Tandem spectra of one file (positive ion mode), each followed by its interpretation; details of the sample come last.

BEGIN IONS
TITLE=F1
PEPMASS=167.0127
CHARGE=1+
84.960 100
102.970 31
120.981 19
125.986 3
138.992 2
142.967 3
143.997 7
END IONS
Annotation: Reads as inorganic or metal-containing ion. Elutes at 4.8 min.

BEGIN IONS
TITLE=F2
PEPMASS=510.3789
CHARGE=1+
81.070 27 C6H9+
95.086 43 C7H11+
107.086 21 C8H11+
109.101 24 C8H13+
121.101 47 C9H13+
147.117 21 C11H15+
167.107 59 C10H15O2+
253.195 31 C19H25+
255.211 73 C19H27+
271.205 22 C19H27O+
273.222 33 C19H29O+
421.309 25 C29H41O2+ loss of H11NO4
439.324 100
457.334 54 C29H45O4+ loss of 2 H2O + NH3
END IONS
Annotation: Ion C29H52NO6+, likely [M+NH4]+ of C29H48O6; structure open. Elutes at 5.0 min.

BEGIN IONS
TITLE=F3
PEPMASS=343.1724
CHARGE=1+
95.086 12 C7H11+
107.086 25 C8H11+
109.101 11 C8H13+
125.096 11 C8H13O+
129.070 23 C10H9+
133.101 19 C10H13+
143.086 11 C11H11+
177.073 57 C11H13S+
193.101 18 C15H13+
235.150 15
249.164 38 C19H21+ loss of C2H6O2S
250.170 19
297.167 46 C20H25S+ loss of CH2O2
343.173 100 C21H27O2S+ (precursor)
END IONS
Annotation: Ion formula probably C21H27O2S+. Elutes at 4.8 min.

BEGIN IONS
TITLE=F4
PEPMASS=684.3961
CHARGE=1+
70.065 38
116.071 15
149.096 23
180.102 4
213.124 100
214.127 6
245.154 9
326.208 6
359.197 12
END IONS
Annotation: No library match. No formula scored well. By mass alone: 149.096 C10H13O+, 116.071 C5H10NO2+, 70.065 C4H8N+. Possible markers: 70.065 (proline immonium). Elutes at 5.0 min.

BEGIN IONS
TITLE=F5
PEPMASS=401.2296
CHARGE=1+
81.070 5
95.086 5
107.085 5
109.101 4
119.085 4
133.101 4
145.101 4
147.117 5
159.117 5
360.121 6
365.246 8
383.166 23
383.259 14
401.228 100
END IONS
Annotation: Ion formula probably C22H34NaO5+. Another ion of the same compound would help confirm this. Elutes at 4.8 min.

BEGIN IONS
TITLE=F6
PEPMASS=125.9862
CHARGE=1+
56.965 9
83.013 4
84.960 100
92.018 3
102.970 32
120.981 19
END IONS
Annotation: Reads as calcium adduct ion (CaC3H4NO2+). Elutes at 4.9 min.

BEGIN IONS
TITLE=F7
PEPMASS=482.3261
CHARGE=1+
75.026 38 C3H7S+
81.070 25 C6H9+
95.086 26 C7H11+
108.048 58 C3H10NOS+
109.101 24 C8H13+
159.117 26 C12H15+
335.190 39 C19H29NO2S+•
336.193 24
382.311 31 C26H40NO+
393.278 44
411.289 87
429.300 100
446.308 51 C27H44NO2S+ loss of 2 H2O
464.318 23 C27H46NO3S+ loss of H2O
END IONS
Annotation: Ion C27H48NO4S+, likely [M+H]+ of C27H47NO4S; structure open. Likely class: Steroids and steroid derivatives. Elutes at 5.0 min.
Possible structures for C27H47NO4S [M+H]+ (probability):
  CC(CCC(=O)NCCS(C)=O)C1CCC2C3CCC4CC(O)CCC4(C)C3CC(O)C12C 12%
  CC(CCC(=O)NCCS(C)=O)C1CCC2C3C(O)CC4CC(O)CCC4(C)C3CCC12C 11%
  CC(CCC(=O)NCCS(C)=O)C1CCC2C3CC(O)C4CC(O)CCC4(C)C3CCC12C (in silico) 3%
  other 74%

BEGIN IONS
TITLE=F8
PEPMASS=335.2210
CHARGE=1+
107.086 36 C8H11+
109.101 38 C8H13+
121.101 51 C9H13+
135.117 36 C10H15+
145.101 38 C11H13+
147.117 69 C11H15+
149.132 51 C11H17+
161.132 35 C12H17+
163.112 39 C11H15O+
253.195 39 C19H25+ loss of CH6O4
271.205 84 C19H27O+ loss of CH2O2 + H2O
289.216 40 C19H29O2+ loss of CH2O2
317.211 42 C20H29O3+ loss of H2O
317.247 100
END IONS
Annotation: Ion C20H31O4+, likely [M+H]+ of C20H30O4; structure open. Elutes at 5.1 min.
Possible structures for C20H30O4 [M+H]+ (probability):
  C=CC1(C)CC(O)C2(CCC3C(C)(C(=O)O)CCCC3(C)C2=O)C1 13%
  CC1(C(=O)O)CCCC2(C)C3CCC4CC3(CCC12)CC4C(=O)O 6%
  CC(C)C1=CC23CCC4C(C)(C(=O)O)CCCC4(C)C2CC1OO3 5%
  CC1C(=O)C23CCC4C(C)(C(=O)O)CCCC4(C)C2(O)CCC1C3 4%
  Agathic acid, C=C1CCC2C(C)(C(=O)O)CCCC2(C)C1CCC(C)=CC(=O)O 3%
  other 69%

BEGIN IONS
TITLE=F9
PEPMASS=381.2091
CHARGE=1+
81.070 11 C6H9+
95.085 8 C7H11+
107.086 11 C8H11+
109.101 7 C8H13+
121.101 7 C9H13+
161.096 8 C11H13O+
241.195 7 C18H25+
251.180 17 C19H23+
269.190 47 C19H25O+
297.184 9 C20H25O2+ loss of CH8O2S
315.195 66 C20H27O3+ loss of CH6OS
316.199 7
363.199 100 C21H31O3S+ loss of H2O
364.200 12
END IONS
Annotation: Ion formula probably C21H33O4S+. Elutes at 5.1 min.

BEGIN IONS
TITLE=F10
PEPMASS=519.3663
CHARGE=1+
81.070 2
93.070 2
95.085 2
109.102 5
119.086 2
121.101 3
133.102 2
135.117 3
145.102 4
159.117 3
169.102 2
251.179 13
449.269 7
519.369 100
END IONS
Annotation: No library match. No formula scored well. By mass alone: 169.102 C13H13+, 159.117 C12H15+, 135.117 C10H15+, 133.102 C10H13+, 121.101 C9H13+, 119.086 C9H11+, 109.102 C8H13+, 95.085 C7H11+, 93.070 C7H9+, 81.070 C6H9+. Elutes at 4.9 min.

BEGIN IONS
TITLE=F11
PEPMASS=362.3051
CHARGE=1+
58.066 16 C3H8N+
91.054 46 C7H7+
92.057 2
270.242 23 C16H32NO2+ loss of C7H8
271.248 2
362.306 100 C23H40NO2+ (precursor)
END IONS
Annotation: Likely C[N+](C)(CCCCCCCCCCCCCC(=O)O)Cc1ccccc1 or a close isomer (C23H40NO2, [M]+). Elutes at 5.0 min.
Possible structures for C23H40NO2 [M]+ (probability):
  C[N+](C)(CCCCCCCCCCCCCC(=O)O)Cc1ccccc1 77%
  other 23%

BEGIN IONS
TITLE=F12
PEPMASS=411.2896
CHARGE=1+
81.070 17 C6H9+
95.086 26 C7H11+
107.086 16 C8H11+
109.101 16 C8H13+
155.086 18 C12H11+
157.101 63 C12H13+
195.117 20 C15H15+
197.132 14 C15H17+
209.132 35 C16H17+
237.164 18 C18H21+
276.231 19
294.242 100
393.278 41 C27H37O2+ loss of H2O
411.288 16 C27H39O3+ (precursor)
END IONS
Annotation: Ion formula C27H39O3+; adduct and structure open. Elutes at 4.8 min.

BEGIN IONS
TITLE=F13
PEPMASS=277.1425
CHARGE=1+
81.070 59 C6H9+
93.070 34 C7H9+
95.086 29 C7H11+
107.086 29 C8H11+
135.117 26 C10H15+
137.060 74 C8H9O2+
161.132 26 C12H17+
165.091 25 C10H13O2+
216.128 37
225.132 100
231.138 82 C15H19O2+ loss of CH2O2
241.122 36 C16H17O2+ loss of 2 H2O
259.133 70 C16H19O3+ loss of H2O
277.143 27 C16H21O4+ (precursor)
END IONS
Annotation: Ion formula C16H21O4+; adduct and structure open. A better scan would help confirm this. Elutes at 5.0 min.
Possible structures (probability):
  CC1=C(C)C(=O)C(CCC2(C)CCC(=O)O2)=C(C)C1=O as [M+H]+ 9%
  CC(=CCC1=C(C)C(=O)C(C)=C(C)C1=O)CCC(=O)O as [M+H]+ 5%
  Tocopheronic acid, CC1=C(C)C(=O)C(CCC(C)(O)CCC(=O)O)=C(C)C1=O as [M+H-H2O]+ 5%
  other 81%

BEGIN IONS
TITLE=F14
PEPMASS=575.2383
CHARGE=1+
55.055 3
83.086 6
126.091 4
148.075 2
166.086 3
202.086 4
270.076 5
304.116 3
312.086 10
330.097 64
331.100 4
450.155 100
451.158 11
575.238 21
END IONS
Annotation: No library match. Candidate ion formulas, none certain: C24H39N4O10S+ (score 0.09, explains 100%). By mass alone: 83.086 C6H11+. Elutes at 5.0 min.

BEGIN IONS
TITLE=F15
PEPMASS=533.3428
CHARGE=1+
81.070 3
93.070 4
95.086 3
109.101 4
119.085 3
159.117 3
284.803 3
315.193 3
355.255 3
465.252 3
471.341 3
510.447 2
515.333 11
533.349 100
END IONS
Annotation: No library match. Candidate ion formulas, none certain: C26H49N2O9+ (score 0.65, explains 73%). If right, neutral C26H48N2O9, [M+H]+. If C26H49N2O9+: peaks explained: 515.333 C26H47N2O8+, 471.341 C25H47N2O6+, 315.193 C15H27N2O5+, 159.117 C12H15+, 119.085 C9H11+, 109.101 C8H13+, 95.086 C7H11+, 93.070 C7H9+, 81.070 C6H9+. Mass differences fit H2O to 515.333. Elutes at 4.9 min.

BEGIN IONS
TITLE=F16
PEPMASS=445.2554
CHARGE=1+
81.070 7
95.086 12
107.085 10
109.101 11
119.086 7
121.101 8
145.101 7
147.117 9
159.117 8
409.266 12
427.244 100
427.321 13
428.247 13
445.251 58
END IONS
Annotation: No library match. Candidate ion formulas, none certain: C21H37N2O8+ (score 0.40, explains 80%); C24H38NaO6+ (score 0.17, explains 80%). Mass differences fit H2O to 427.244. By mass alone: 159.117 C12H15+, 147.117 C11H15+, 145.101 C11H13+, 121.101 C9H13+, 119.086 C9H11+, 109.101 C8H13+, 107.085 C8H11+, 95.086 C7H11+, 81.070 C6H9+. Elutes at 4.8 min.

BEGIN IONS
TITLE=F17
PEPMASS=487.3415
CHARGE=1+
95.086 32 C7H11+
107.086 26 C8H11+
109.101 30 C8H13+
119.086 22 C9H11+
121.101 36 C9H13+
133.101 20 C10H13+
140.068 24
173.132 24 C13H17+
409.275 21 C27H37O3+ loss of C3H10O2
427.246 96
428.250 65
445.257 53
446.258 24
487.344 100 C30H47O5+ (precursor)
END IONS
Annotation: Ion formula C30H47O5+; adduct and structure open. A better scan would help confirm this. Elutes at 4.8 min.

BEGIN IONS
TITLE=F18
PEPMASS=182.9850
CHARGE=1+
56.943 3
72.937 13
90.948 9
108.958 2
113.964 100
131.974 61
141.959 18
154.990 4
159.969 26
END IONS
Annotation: Reads as inorganic or metal-containing ion. Elutes at 5.1 min.

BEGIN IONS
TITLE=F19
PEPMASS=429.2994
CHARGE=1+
81.070 66 C6H9+
93.070 46 C7H9+
95.086 88 C7H11+
107.085 40 C8H11+
109.101 79 C8H13+
121.101 53 C9H13+
133.101 41 C10H13+
147.117 49 C11H15+
157.101 44 C12H13+
159.116 65 C12H15+
171.117 38 C13H15+
253.195 42 C19H25+
393.280 52 C27H37O2+ loss of 2 H2O
411.287 100
END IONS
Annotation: Ion formula C27H41O4+; adduct and structure open. Elutes at 4.9 min.

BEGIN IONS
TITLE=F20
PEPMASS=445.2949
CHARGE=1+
81.070 12 C6H9+
95.086 12 C7H11+
107.086 11 C8H11+
109.101 12 C8H13+
135.117 10 C10H15+
147.117 9 C11H15+
153.055 11 C8H9O3+
159.117 9 C12H15+
161.132 14 C12H17+
173.096 8 C12H13O+
255.210 9 C19H27+
409.315 14
427.326 17
445.295 100 C27H41O5+ (precursor)
END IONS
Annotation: Ion formula C27H41O5+; adduct and structure open. Elutes at 5.1 min.

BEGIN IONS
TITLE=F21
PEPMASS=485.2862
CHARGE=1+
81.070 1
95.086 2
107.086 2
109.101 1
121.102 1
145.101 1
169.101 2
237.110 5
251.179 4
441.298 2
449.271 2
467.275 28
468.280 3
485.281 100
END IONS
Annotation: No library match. Candidate ion formulas, none certain: C27H42NaO6+ (score 0.84, explains 86%). If right, neutral C27H42O6, [M+Na]+. If C27H42NaO6+: fragments: 467.275 C27H40NaO5+, 441.298 C26H42NaO4+, 251.179 C19H23+, 237.110 C11H18NaO4+, 169.101 C13H13+, 107.086 C8H11+, 95.086 C7H11+. Mass differences fit H2O to 467.275. Elutes at 4.9 min.

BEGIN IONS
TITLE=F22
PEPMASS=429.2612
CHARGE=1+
69.070 4 C5H9+
81.070 8 C6H9+
93.070 5 C7H9+
95.086 10 C7H11+
107.085 6 C8H11+
109.101 8 C8H13+
121.101 6 C9H13+
133.101 4 C10H13+
145.101 7 C11H13+
147.116 6 C11H15+
159.117 6 C12H15+
173.132 5 C13H17+
411.287 15
429.259 100 C24H38NaO5+ (precursor)
END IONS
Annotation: Ion C24H38NaO5+, likely [M+Na]+ of C24H38O5; structure open. Elutes at 5.0 min.

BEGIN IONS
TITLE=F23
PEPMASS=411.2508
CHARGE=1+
107.049 100 C7H7O+
107.086 14 C8H11+
109.101 18 C8H13+
121.101 16 C9H13+
147.117 16 C11H15+
193.050 28 C10H9O4+
224.125 13
281.226 14 C21H29+
287.091 18
299.090 20
299.235 24 C19H32NaO+
317.248 20 C21H33O2+ loss of C3H3NaO2
335.258 48 C21H35O3+ loss of C3HNaO
411.250 98 C24H36NaO4+ (precursor)
END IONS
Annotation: Ion C24H36NaO4+, likely [M+Na]+ of C24H36O4; structure open. Another ion of the same compound would help confirm this. Elutes at 4.9 min.

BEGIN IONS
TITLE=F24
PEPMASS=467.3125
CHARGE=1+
81.070 10 C6H9+
95.086 10 C7H11+
107.086 9 C8H11+
109.101 8 C8H13+
121.101 4 C9H13+
133.101 7 C10H13+
135.080 8 C9H11O+
145.101 8 C11H13+
147.117 7 C11H15+
159.117 9 C12H15+
175.112 8 C12H15O+
347.128 7
413.304 15
467.316 100 C28H44NaO4+ (precursor)
END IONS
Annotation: Ion formula probably C28H44NaO4+. A better scan would help confirm this. Elutes at 5.1 min.

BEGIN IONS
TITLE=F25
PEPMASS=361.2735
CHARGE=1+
81.070 27 C6H9+
95.086 30 C7H11+
107.086 26 C8H11+
109.101 25 C8H13+
119.085 35 C9H11+
133.101 28 C10H13+
249.164 38
250.172 29
267.173 26
297.166 100
315.177 28
325.251 26
343.172 70
361.279 24
END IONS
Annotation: Ion formula C23H37O3+; adduct and structure open. Elutes at 4.8 min.

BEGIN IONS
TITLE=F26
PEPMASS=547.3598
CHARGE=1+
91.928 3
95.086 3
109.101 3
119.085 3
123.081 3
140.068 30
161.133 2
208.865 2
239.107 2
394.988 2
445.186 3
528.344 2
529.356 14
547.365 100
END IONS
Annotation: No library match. No formula scored well. By mass alone: 161.133 C12H17+, 123.081 C8H11O+, 119.085 C9H11+, 109.101 C8H13+, 95.086 C7H11+. Elutes at 4.9 min.

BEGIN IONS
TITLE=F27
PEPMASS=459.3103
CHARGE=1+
81.070 58 C6H9+
95.086 75 C7H11+
107.085 45 C8H11+
109.101 66 C8H13+
119.086 33 C9H11+
121.101 49 C9H13+
133.101 39 C10H13+
145.102 39 C11H13+
149.096 71 C10H13O+
161.132 39 C12H17+
395.295 36 C27H39O2+ loss of CH2O2 + H2O
405.278 33 C28H37O2+ loss of 3 H2O
423.288 78 C28H39O3+ loss of 2 H2O
441.296 100
END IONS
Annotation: Ion formula C28H43O5+; adduct and structure open. Elutes at 5.0 min.

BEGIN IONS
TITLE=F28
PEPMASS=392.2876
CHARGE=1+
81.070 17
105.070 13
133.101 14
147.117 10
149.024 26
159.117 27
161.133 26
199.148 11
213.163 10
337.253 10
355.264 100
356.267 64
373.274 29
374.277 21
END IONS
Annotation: Ion C24H39O4+, likely [M+H]+ of C24H38O4; structure open. Likely class: Steroids and steroid derivatives. The selected precursor is its M+1 isotope peak. Elutes at 5.0 min.

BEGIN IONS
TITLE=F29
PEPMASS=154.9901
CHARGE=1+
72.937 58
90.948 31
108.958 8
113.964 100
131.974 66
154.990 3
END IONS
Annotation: Reads as inorganic or metal-containing ion. Elutes at 4.8 min.

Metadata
Species: Rattus norvegicus
Instrument: maXis
Preparation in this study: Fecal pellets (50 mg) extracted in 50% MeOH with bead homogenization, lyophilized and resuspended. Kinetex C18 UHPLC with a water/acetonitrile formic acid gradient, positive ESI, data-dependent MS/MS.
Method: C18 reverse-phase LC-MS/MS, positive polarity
Material: feces
Project: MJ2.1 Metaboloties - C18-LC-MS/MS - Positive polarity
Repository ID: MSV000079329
